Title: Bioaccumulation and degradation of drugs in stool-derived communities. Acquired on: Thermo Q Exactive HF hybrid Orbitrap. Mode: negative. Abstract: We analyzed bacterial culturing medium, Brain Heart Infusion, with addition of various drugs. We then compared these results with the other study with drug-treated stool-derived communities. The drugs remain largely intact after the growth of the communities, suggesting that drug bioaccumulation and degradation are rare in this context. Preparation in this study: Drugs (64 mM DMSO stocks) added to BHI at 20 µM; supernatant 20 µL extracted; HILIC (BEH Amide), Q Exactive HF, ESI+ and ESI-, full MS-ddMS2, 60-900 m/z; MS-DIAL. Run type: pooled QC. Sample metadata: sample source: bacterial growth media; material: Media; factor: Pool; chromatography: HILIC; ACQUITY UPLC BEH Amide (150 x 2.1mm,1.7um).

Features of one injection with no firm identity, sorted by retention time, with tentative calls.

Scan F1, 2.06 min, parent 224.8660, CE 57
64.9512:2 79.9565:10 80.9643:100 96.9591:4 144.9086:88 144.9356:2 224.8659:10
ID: Reads as inorganic or metal-containing ion. Estimated probability 0.80.

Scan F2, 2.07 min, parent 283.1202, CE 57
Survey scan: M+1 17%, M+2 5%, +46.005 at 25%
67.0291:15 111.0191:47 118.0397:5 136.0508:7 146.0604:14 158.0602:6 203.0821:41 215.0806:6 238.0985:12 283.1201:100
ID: Likely CYCLO(-HIS-PHE), O=C1NC(Cc2cnc[nH]2)C(=O)NC1Cc1ccccc1 or a close isomer (C15H16N4O2, [M-H]-). Estimated probability 0.74.
Peak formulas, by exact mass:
m/z 67.0291 C3H3N2-
m/z 111.0191 C4H3N2O2-
m/z 118.0397 C6H4N3-
m/z 136.0508 C6H6N3O-
m/z 146.0604 C9H8NO-
m/z 158.0602 C10H8NO-
m/z 203.0821 C11H11N2O2-
m/z 215.0806 C12H11N2O2-
m/z 238.0985 C14H12N3O-
m/z 283.1201 precursor
Structure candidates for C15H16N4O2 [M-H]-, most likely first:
0.74 CYCLO(-HIS-PHE), O=C1NC(Cc2cnc[nH]2)C(=O)NC1Cc1ccccc1
0.26 not listed

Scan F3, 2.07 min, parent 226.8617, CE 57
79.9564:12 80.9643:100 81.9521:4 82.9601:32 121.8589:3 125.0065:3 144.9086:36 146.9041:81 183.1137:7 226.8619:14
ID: Reads as inorganic or metal-containing ion. Estimated probability 0.80.

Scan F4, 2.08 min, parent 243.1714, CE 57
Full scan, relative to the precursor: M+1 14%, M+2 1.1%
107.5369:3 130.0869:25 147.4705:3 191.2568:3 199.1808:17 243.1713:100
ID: Likely formula C12H24N2O3 ([M-H]-, ion C12H23N2O3-). Estimated probability 1.00.
Peak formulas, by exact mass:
m/z 130.0869 C6H12NO2-
m/z 199.1808 C11H23N2O-
m/z 243.1713 precursor
Structure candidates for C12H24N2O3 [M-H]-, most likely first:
0.30 Leucylleucine, CC(C)CC(N)C(=O)NC(CC(C)C)C(=O)O
0.13 H-Leu-Ile-OH, CCC(C)C(NC(=O)C(N)CC(C)C)C(=O)O
0.05 H-Ile-Leu-OH, CCC(C)C(N)C(=O)NC(CC(C)C)C(=O)O
0.04 Isoleucylisoleucine, CCC(C)C(N)C(=O)NC(C(=O)O)C(C)CC
0.48 not listed

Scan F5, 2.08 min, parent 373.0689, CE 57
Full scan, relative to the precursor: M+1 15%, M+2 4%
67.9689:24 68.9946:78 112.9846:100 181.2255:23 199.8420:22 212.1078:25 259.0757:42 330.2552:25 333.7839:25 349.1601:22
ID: [M+CF3COO]- of C10H16N2O4S; a weak lead is PyroGlu-Met, CSCCC(NC(=O)C1CCC(=O)N1)C(=O)O or something close to it. This ion alone may not settle the call. Estimated probability 0.66.
Peak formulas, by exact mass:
m/z 68.9946 CF3-
m/z 112.9846 C2F3O2-

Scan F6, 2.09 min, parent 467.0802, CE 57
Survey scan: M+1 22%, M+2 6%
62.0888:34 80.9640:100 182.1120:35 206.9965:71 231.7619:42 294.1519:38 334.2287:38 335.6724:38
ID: Reads as inorganic or metal-containing ion. A better scan would help confirm this. Estimated probability 0.78.

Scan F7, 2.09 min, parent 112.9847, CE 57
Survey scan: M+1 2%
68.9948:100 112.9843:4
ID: [M-H]- of C2HF3O2, probably Trifluoroacetic acid, O=C(O)C(F)(F)F. Likely class: Carboxylic acids and derivatives. A better scan would help confirm this. Estimated probability 0.77.
Peak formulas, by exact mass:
m/z 68.9948 CF3-
m/z 112.9843 precursor
Structure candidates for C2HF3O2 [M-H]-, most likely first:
0.77 Trifluoroacetic acid, O=C(O)C(F)(F)F
0.23 not listed

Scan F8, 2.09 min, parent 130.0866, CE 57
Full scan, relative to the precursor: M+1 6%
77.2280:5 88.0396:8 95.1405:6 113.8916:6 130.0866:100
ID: Ion formula C6H12NO2-; adduct and structure open. A better scan would help confirm this.

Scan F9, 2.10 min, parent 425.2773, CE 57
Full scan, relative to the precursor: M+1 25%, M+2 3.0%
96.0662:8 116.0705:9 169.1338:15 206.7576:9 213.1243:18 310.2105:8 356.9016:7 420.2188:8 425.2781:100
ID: Likely formula C21H38N4O5 ([M-H]-, ion C21H37N4O5-). A better scan would help confirm this. Estimated probability 0.78.
Peak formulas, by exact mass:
m/z 116.0705 C5H10NO2-
m/z 169.1338 C9H17N2O-
m/z 213.1243 C10H17N2O3-
m/z 310.2105 C16H28N3O3-
m/z 425.2781 precursor
Structure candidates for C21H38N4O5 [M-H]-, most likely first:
0.08 CC(C)CC(NC(=O)C(N)C(C)C)C(=O)N1CCCC1C(=O)NC(C(=O)O)C(C)C
0.03 CCC(C)C(NC(=O)C(N)C(C)C)C(=O)N1CCCC1C(=O)NC(C(=O)O)C(C)C (in silico)
0.03 CC(C)CC(N)C(=O)NC(C(=O)N1CCCC1C(=O)NC(C(=O)O)C(C)C)C(C)C (in silico)
0.86 not listed

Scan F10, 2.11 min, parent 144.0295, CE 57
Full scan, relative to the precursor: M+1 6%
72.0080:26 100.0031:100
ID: Likely formula C5H7NO4 ([M-H]-, ion C5H6NO4-). Estimated probability 0.97.
Peak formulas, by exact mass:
m/z 72.0080 C2H2NO2-
m/z 100.0031 C3H2NO3-

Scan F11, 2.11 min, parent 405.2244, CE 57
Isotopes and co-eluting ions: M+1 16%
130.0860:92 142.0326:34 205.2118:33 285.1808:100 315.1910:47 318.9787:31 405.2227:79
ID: Likely formula C18H34N2O8 ([M-H]-, ion C18H33N2O8-). A better scan would help confirm this. Estimated probability 0.76.
Peak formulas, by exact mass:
m/z 130.0860 C6H12NO2-
m/z 285.1808 C14H25N2O4-
m/z 315.1910 C15H27N2O5-
m/z 405.2227 precursor

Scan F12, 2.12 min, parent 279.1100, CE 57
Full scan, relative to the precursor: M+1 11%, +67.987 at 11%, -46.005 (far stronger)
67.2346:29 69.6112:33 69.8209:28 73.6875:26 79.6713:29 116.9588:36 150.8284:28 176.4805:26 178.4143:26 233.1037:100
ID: Tentative composition C12H15N4O4-. Much of the strong signal is not assigned to this ion.

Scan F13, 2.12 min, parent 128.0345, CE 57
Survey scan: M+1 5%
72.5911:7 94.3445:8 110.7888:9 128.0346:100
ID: Tentative composition C5H6NO3-. A better scan would help confirm this.

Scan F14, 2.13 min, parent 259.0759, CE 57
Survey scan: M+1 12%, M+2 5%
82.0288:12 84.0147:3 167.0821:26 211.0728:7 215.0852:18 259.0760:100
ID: Likely PyroGlu-Met, CSCCC(NC(=O)C1CCC(=O)N1)C(=O)O or a close isomer (C10H16N2O4S, [M-H]-). Estimated probability 0.71.
Peak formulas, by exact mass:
m/z 82.0288 C4H4NO-
m/z 167.0821 C8H11N2O2-
m/z 211.0728 C9H11N2O4-
m/z 215.0852 C9H15N2O2S-
m/z 259.0760 precursor
Structure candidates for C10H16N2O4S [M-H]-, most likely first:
0.71 PyroGlu-Met, CSCCC(NC(=O)C1CCC(=O)N1)C(=O)O
0.29 not listed

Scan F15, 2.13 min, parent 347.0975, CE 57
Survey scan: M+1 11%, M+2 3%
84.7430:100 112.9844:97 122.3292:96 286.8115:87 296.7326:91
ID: Tentative composition C13H16N4NaO6-. This ion alone may not settle the call. Much of the strong signal is not assigned to this ion.

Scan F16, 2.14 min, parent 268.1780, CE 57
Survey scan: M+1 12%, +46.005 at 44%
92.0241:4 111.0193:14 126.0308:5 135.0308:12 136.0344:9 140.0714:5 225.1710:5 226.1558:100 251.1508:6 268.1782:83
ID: Likely formula C12H23N5O2 ([M-H]-, ion C12H22N5O2-). Estimated probability 0.73.
Peak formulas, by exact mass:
m/z 92.0241 C4H2N3-
m/z 111.0193 C4H3N2O2-
m/z 126.0308 C4H4N3O2-
m/z 135.0308 C5H3N4O-
m/z 140.0714 C7H10NO2-
m/z 225.1710 C11H21N4O-
m/z 226.1558 C11H20N3O2-
m/z 251.1508 C12H19N4O2-
m/z 268.1782 precursor
Structure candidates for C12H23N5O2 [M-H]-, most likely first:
0.31 cyclo(L-Leu-Arg), CC(C)CC1NC(=O)C(CCCNC(=N)N)NC1=O
0.04 CCC(C)C1NC(=O)C(CCCNC(=N)N)NC1=O (in silico)
0.65 not listed

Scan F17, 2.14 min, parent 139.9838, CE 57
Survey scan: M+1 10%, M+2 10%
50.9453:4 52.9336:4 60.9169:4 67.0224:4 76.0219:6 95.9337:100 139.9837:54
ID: Likely formula C2H7NO2S2 ([M-H]-, ion C2H6NO2S2-). A better scan would help confirm this. Estimated probability 0.93.
Peak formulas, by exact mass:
m/z 76.0219 C2H6NS-
m/z 139.9837 precursor
Structure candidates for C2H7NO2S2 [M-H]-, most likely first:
0.46 [hydroxysulfonothioyl(methyl)amino]methane, CN(C)S(=O)(O)=S
0.11 Thiotaurine, NCCS(=O)(O)=S
0.04 (hydroxysulfonothioylamino)ethane, CCNS(=O)(O)=S
0.39 not listed

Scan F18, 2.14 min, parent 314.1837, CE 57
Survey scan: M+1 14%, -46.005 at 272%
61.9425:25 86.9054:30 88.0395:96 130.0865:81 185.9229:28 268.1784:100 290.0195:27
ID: Tentative composition C13H24N5O4-. This ion alone may not settle the call.

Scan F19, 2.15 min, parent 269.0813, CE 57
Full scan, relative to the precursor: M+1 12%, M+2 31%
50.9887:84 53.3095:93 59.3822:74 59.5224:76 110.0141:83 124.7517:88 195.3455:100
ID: Ion formula C11H14ClN4O2-; adduct and structure open. This ion alone may not settle the call. Much of the strong signal is not assigned to this ion.

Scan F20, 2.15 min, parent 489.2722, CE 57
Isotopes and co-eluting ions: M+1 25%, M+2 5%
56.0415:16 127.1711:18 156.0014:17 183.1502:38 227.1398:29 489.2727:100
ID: Tentative composition C25H37N4O6-. Estimated probability 0.67.
Peak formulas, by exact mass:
m/z 183.1502 C10H19N2O-
m/z 227.1398 C11H19N2O3-
m/z 489.2727 precursor
Structure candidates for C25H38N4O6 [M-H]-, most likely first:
0.37 tyrosyl-l-valyl-l-prolyl-l-leucine, CC(C)CC(NC(=O)C1CCCN1C(=O)C(NC(=O)C(N)Cc1ccc(O)cc1)C(C)C)C(=O)O
0.63 not listed

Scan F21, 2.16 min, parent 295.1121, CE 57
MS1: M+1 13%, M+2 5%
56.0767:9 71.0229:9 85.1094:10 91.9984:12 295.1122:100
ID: Tentative composition C14H19N2O3S-. A better scan would help confirm this.

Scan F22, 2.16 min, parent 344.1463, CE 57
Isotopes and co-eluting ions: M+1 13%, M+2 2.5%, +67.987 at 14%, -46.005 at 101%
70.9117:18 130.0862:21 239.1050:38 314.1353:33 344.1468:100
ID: Ion formula C14H22N3O7-; adduct and structure open. This ion alone may not settle the call.

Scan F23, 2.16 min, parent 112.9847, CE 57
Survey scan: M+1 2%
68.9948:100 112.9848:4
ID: [M-H]- of C2HF3O2, probably Trifluoroacetic acid, O=C(O)C(F)(F)F. Likely class: Carboxylic acids and derivatives. A better scan would help confirm this. Estimated probability 0.77.
Peak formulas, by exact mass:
m/z 68.9948 CF3-
m/z 112.9848 precursor
Structure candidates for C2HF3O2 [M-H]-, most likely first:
0.77 Trifluoroacetic acid, O=C(O)C(F)(F)F
0.23 not listed

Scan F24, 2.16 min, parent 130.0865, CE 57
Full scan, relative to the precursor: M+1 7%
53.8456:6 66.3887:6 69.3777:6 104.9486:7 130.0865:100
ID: Tentative composition C6H12NO2-. May be an in-source fragment.

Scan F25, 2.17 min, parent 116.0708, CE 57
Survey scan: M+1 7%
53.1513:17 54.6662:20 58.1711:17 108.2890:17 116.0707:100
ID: Ion formula C5H10NO2-; adduct and structure open. A better scan would help confirm this.

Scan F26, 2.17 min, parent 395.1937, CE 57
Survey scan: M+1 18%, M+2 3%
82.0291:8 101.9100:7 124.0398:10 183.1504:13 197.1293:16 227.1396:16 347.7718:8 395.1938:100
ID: Likely formula C18H28N4O6 ([M-H]-, ion C18H27N4O6-). A better scan would help confirm this. Estimated probability 0.93.
Peak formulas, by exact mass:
m/z 82.0291 C4H4NO-
m/z 124.0398 C6H6NO2-
m/z 183.1504 C10H19N2O-
m/z 197.1293 C10H17N2O2-
m/z 227.1396 C11H19N2O3-
m/z 395.1938 precursor
Structure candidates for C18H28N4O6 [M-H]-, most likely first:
0.08 CCC(C)C(NC(=O)C1CCCN1C(=O)CNC(=O)C1CCC(=O)N1)C(=O)O (in silico)
0.07 CC(C)CC(NC(=O)C1CCCN1C(=O)CNC(=O)C1CCC(=O)N1)C(=O)O (in silico)
0.85 not listed

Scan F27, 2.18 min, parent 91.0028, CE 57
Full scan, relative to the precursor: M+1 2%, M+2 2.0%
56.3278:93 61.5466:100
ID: Reads as inorganic or metal-containing ion. A better scan would help confirm this. Estimated probability 0.68.

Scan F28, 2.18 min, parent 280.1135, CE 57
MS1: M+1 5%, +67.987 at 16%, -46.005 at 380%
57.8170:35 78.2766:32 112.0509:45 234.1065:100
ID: Tentative composition C12H15N4O4-. The selected precursor is its M+1 isotope peak.

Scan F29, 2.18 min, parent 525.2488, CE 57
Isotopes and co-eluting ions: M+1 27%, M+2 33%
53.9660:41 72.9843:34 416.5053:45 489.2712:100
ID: Likely formula C25H38N4O6 ([M+Cl]-, ion C25H38ClN4O6-). This ion alone may not settle the call. Estimated probability 0.74.
Peak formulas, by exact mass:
m/z 72.9843 C3H2Cl-
m/z 489.2712 C25H37N4O6-

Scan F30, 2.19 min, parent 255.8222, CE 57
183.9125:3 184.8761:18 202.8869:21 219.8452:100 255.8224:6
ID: Reads as inorganic or metal-containing ion. Estimated probability 0.80.
